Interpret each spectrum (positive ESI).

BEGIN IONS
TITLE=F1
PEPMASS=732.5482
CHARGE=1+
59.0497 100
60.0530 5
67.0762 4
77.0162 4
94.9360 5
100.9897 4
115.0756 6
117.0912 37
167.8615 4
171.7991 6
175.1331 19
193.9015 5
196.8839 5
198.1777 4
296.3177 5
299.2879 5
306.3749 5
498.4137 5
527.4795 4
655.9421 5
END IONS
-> Low-mass fragments fit 117.0912 C6H13O2+, 115.0756 C6H11O2+, 59.0497 C3H7O+. Observed at 4.7 min.

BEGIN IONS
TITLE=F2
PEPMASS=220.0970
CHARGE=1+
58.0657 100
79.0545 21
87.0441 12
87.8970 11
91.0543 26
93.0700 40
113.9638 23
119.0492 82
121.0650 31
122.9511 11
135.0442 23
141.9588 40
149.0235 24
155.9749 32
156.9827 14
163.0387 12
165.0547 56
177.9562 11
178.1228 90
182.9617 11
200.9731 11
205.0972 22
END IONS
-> Best ion formula, uncertain: C12H14NO3+. The call may need more than this one scan. (p = 0.82). Observed at 4.7 min.
Fragment ions: 58.0657 C3H8N+; 79.0545 C6H7+; 87.0441 C4H7O2+; 91.0543 C7H7+; 93.0700 C7H9+; 119.0492 C8H7O+; 121.0650 C8H9O+; 135.0442 C8H7O2+; 149.0235 C8H5O3+; 163.0387 C9H7O3+; 165.0547 C9H9O3+

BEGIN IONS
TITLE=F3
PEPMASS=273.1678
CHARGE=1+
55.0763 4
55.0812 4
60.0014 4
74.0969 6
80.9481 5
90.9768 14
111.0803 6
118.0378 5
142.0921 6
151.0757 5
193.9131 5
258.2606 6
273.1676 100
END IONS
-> The ion is C12H26NaO5+. This ion alone may not settle the call. Observed at 2.6 min.

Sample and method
MS platform: Q Exactive
This injection: run type: blank; method: solvent blank
